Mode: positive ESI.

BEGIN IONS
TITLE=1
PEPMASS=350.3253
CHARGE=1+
57.070 21 C4H9+
59.049 7 C3H7O+
71.085 21 C5H11+
73.028 2
85.101 15 C6H13+
87.044 23 C4H7O2+
89.059 32
99.116 3
101.059 45 C5H9O2+
107.070 2
133.085 11
151.096 28 C6H15O4+ (loss of C13H29N)
199.169 3
227.200 100
228.203 10
END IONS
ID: Likely formula C19H40O4 ([M+NH4]+, ion C19H44NO4+). Class: Organooxygen compounds. Retention 30.1 min.
Ranked candidates for C19H40O4 [M+NH4]+: 2-[2-(2-tridecoxyethoxy)ethoxy]ethanol, CCCCCCCCCCCCCOCCOCCOCCO, p=45% | 2-[2-[2-(11-methyldodecoxy)ethoxy]ethoxy]ethanol, CC(C)CCCCCCCCCCOCCOCCOCCO, p=5% | other, p=50%

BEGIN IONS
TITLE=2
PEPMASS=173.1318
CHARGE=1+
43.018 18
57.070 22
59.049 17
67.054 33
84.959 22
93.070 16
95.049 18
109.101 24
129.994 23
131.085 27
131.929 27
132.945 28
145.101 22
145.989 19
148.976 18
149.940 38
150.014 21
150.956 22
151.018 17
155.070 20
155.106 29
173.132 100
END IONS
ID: Best ion formula, uncertain: C13H17+. This ion alone may not settle the call. Retention 30.0 min.

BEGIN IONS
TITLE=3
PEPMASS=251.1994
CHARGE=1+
57.033 8 C3H5O+ (loss of C13H22O)
59.049 100 C3H7O+ (loss of C13H20O)
71.049 4 C4H7O+ (loss of C12H20O)
73.028 18 C3H5O2+ (loss of C13H22)
73.065 29 C4H9O+ (loss of C12H18O)
81.070 7 C6H9+ (loss of C10H18O2)
89.059 4
95.085 6 C7H11+ (loss of C9H16O2)
99.080 4
101.059 7 C5H9O2+ (loss of C11H18)
107.085 5 C8H11+ (loss of C8H16O2)
109.101 5 C8H13+ (loss of C8H14O2)
117.091 13 C6H13O2+ (loss of C10H14)
121.101 4 C9H13+ (loss of C7H14O2)
123.080 6 C8H11O+ (loss of C8H16O)
131.106 10 C7H15O2+ (loss of C9H12)
149.096 4 C10H13O+ (loss of C6H14O)
191.142 5 C13H19O+ (loss of C3H8O)
195.114 6
215.143 4
233.153 10
251.199 4 C16H27O2+ (precursor)
END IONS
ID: Likely formula C16H26O2 ([M+H]+, ion C16H27O2+). Retention 30.0 min.

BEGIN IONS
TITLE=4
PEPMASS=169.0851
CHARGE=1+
43.018 34 C2H3O+ (loss of C7H10O2)
45.033 19 C2H5O+ (loss of C7H8O2)
57.070 16 C4H9+ (loss of C5H4O3)
71.049 21 C4H7O+ (loss of C5H6O2)
81.070 32 C6H9+ (loss of C3H4O3)
84.959 15
89.059 29 C4H9O2+ (loss of C5H4O)
93.070 18 C7H9+ (loss of C2H4O3)
95.085 29 C7H11+ (loss of C2H2O3)
107.085 23 C8H11+ (loss of CH2O3)
109.064 41 C7H9O+ (loss of C2H4O2)
109.101 39
114.971 41
123.080 25 C8H11O+ (loss of CH2O2)
123.116 100
124.112 18
128.950 81
146.961 51
151.075 31 C9H11O2+ (loss of H2O)
151.096 15
151.111 27
169.085 31 C9H13O3+ (precursor)
END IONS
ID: Likely formula C9H12O3 ([M+H]+, ion C9H13O3+). Retention 29.7 min.

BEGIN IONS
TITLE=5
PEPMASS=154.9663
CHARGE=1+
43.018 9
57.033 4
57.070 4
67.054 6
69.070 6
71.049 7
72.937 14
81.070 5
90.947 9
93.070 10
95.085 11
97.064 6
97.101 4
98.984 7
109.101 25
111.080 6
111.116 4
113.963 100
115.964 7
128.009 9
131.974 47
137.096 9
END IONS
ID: Likely iron adduct ion: FeC4H5NO2+. Retention 29.8 min.

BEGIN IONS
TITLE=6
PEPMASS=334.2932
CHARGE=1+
57.070 46 C4H9+
59.049 7 C3H7O+
69.070 3
71.085 42 C5H11+
73.028 7 C3H5O2+
73.065 3
83.085 3
85.101 36 C6H13+
87.044 15 C4H7O2+
89.059 100
99.116 3
107.070 6 C4H11O3+
133.085 27
151.096 12 C6H15O4+ (loss of C12H25N)
177.112 4
195.122 8
227.200 49
228.203 15
END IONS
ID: Best ion formula, uncertain: C18H40NO4+. Retention 29.9 min.
Ranked candidates for C18H36O4 [M+NH4]+: 2-[2-(2-dodec-1-enoxyethoxy)ethoxy]ethanol, CCCCCCCCCCC=COCCOCCOCCO, p=25% | other, p=75%

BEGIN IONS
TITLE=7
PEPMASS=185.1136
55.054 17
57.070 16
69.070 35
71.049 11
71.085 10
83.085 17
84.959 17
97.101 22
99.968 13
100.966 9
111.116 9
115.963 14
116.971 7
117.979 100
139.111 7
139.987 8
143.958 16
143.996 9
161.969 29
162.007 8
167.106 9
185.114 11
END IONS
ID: Small ions: 71.085 C5H11+, 57.070 C4H9+. Retention 30.0 min.

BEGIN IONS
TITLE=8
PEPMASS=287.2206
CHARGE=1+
57.070 34 C4H9+
67.054 33 C5H7+
69.070 36 C5H9+
81.070 75 C6H9+
85.065 36 C5H9O+
95.085 100 C7H11+ (loss of C9H20O4)
109.101 73 C8H13+ (loss of C8H18O4)
111.116 44 C8H15+ (loss of C8H16O4)
121.101 36 C9H13+ (loss of C7H18O4)
123.116 31 C9H15+ (loss of C7H16O4)
133.101 37 C10H13+ (loss of C6H18O4)
135.117 32 C10H15+ (loss of C6H16O4)
144.065 37
149.132 37 C11H17+ (loss of C5H14O4)
208.882 39
215.179 43 C16H23+ (loss of H8O4)
226.893 32
236.878 57
242.174 89
254.888 50
264.872 77
282.883 43
END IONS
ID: Likely formula C16H30O4 ([M+H]+, ion C16H31O4+). Retention 30.0 min.

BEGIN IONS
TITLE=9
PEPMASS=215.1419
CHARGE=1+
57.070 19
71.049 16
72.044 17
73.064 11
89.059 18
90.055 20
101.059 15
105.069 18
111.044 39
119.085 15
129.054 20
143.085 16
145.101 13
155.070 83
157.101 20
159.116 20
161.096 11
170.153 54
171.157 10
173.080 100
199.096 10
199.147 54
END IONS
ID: Best ion formula, uncertain: C15H19O+. This ion alone may not settle the call. Much of the strong signal is not assigned to this ion. Retention 29.8 min.

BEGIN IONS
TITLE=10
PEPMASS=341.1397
57.070 6 C4H9+
59.049 20 C3H7O+
60.044 10 C2H6NO+
69.070 8 C5H9+
73.028 31 C3H5O2+
74.096 8 C4H12N+
81.070 8 C6H9+
87.044 27 C4H7O2+
89.059 6
95.085 6 C7H11+
101.059 11 C5H9O2+
106.050 28
116.070 5 C5H10NO2+
135.117 5
279.104 38 C16H12FN4+ (loss of C2H6O2)
281.083 27 C15H10FN4O+ (loss of C3H8O)
303.102 5
305.119 100 C18H14FN4+ (loss of 2 H2O)
306.122 12
321.113 5
323.129 30 C18H16FN4O+ (loss of H2O)
341.140 58 C18H18FN4O2+ (precursor)
END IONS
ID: Best ion formula, uncertain: C18H18FN4O2+. Retention 30.0 min.

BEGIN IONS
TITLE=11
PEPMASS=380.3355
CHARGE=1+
57.070 25 C4H9+
59.049 9 C3H7O+
69.070 3
71.085 27 C5H11+
73.065 4 C4H9O+
74.096 3
83.085 2
85.101 22 C6H13+
87.044 4 C4H7O2+
89.059 100
90.063 3
99.116 4
101.059 5 C5H9O2+
107.070 8 C4H11O3+
133.085 56
151.096 9 C6H15O4+
177.112 11
195.122 44 C8H19O5+ (loss of C12H27N)
229.216 3
335.278 20 C18H39O5+ (loss of C2H7N)
336.281 3
363.310 5 C20H43O5+ (loss of NH3)
END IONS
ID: Likely 3,6,9,12-Tetraoxatetracosan-1-ol, CCCCCCCCCCCCOCCOCCOCCOCCO or a close isomer (C20H42O5, [M+NH4]+). Class: Organooxygen compounds. Retention 30.0 min.
Ranked candidates for C20H42O5 [M+NH4]+: 3,6,9,12-Tetraoxatetracosan-1-ol, CCCCCCCCCCCCOCCOCCOCCOCCO, p=79% | 2-[2-[2-[2-(5-methylundecoxy)ethoxy]ethoxy]ethoxy]ethanol, CCCCCCC(C)CCCCOCCOCCOCCOCCO, p=5% | other, p=16%

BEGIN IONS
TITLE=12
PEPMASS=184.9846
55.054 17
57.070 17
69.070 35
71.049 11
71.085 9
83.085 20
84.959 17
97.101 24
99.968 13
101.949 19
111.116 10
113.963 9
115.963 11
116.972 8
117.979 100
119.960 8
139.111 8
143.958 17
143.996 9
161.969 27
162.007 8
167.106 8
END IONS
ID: No annotation. Retention 30.0 min.

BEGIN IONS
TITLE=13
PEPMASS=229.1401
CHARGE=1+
55.054 8 C4H7+ (loss of C6H15NaO4)
57.070 12 C4H9+ (loss of C6H13NaO4)
67.054 10 C5H7+ (loss of C5H15NaO4)
69.070 11 C5H9+ (loss of C5H13NaO4)
81.070 19 C6H9+ (loss of C4H13NaO4)
83.085 25 C6H11+ (loss of C4H11NaO4)
93.070 6 C7H9+ (loss of C3H13NaO4)
95.085 47 C7H11+ (loss of C3H11NaO4)
97.064 6 C6H9O+ (loss of C4H13NaO3)
97.101 18 C7H13+ (loss of C3H9NaO4)
109.101 33 C8H13+ (loss of C2H9NaO4)
111.080 8 C7H11O+ (loss of C3H11NaO3)
119.085 8 C9H11+ (loss of CH11NaO4)
123.116 7 C9H15+ (loss of CH7NaO4)
133.101 8 C10H13+ (loss of H9NaO4)
137.096 7 C9H13O+ (loss of CH9NaO3)
147.117 7
175.148 32
176.151 7
181.097 6
193.158 16
229.140 100 C10H22NaO4+ (precursor)
END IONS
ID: Best ion formula, uncertain: C10H22NaO4+. This ion alone may not settle the call. Retention 29.9 min.

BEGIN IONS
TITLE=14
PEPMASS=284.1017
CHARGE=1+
57.070 12
69.070 8 C5H9+
73.028 9 C3H5O2+
81.070 5 C6H9+
83.085 5
89.059 27
95.085 7
107.085 5
109.101 7
121.101 5
125.096 7
133.085 22
161.096 4
177.111 4
185.070 13 C11H9N2O+ (loss of C4H5NO2)
207.137 5
213.065 37 C12H9N2O2+ (loss of C3H5NO)
238.097 100 C14H12N3O+ (loss of CH2O2)
239.100 12
239.148 17
262.073 5
284.102 53 C15H14N3O3+ (precursor)
END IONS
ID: [M+H]+ of C15H13N3O3; a weak lead is 2-(9H-pyrido[3,4-b]indole-3-carbonylamino)propanoic acid, CC(NC(=O)c1cc2c(cn1)[nH]c1ccccc12)C(=O)O or something close to it. Retention 29.8 min.
Ranked candidates for C15H13N3O3 [M+H]+: 2-(9H-pyrido[3,4-b]indole-3-carbonylamino)propanoic acid, CC(NC(=O)c1cc2c(cn1)[nH]c1ccccc12)C(=O)O, p=11% | other, p=89%

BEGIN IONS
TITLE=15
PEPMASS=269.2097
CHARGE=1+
69.070 23 C5H9+
73.028 100 C3H5O2+ (loss of C13H24O)
81.070 32 C6H9+ (loss of C10H20O3)
89.059 29
93.070 14 C7H9+ (loss of C9H20O3)
95.085 35 C7H11+ (loss of C9H18O3)
107.085 17 C8H11+ (loss of C8H18O3)
109.101 29 C8H13+ (loss of C8H16O3)
119.085 14 C9H11+ (loss of C7H18O3)
121.101 15 C9H13+ (loss of C7H16O3)
123.117 15 C9H15+ (loss of C7H14O3)
125.096 18 C8H13O+ (loss of C8H16O2)
127.075 25 C7H11O2+ (loss of C9H18O)
133.101 16 C10H13+ (loss of C6H16O3)
135.116 14 C10H15+ (loss of C6H14O3)
149.132 17 C11H17+ (loss of C5H12O3)
191.143 13 C13H19O+ (loss of C3H10O2)
195.122 22
233.153 23
251.164 14
251.200 19 C16H27O2+ (loss of H2O)
269.209 30 C16H29O3+ (precursor)
END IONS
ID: Likely formula C16H28O3 ([M+H]+, ion C16H29O3+). Retention 30.0 min.

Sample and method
Species: Archangium primigenium
Acquired on: Orbitrap Fusion
Method: Orbitrap Fusion
Project: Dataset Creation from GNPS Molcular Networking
Keywords: Archangium
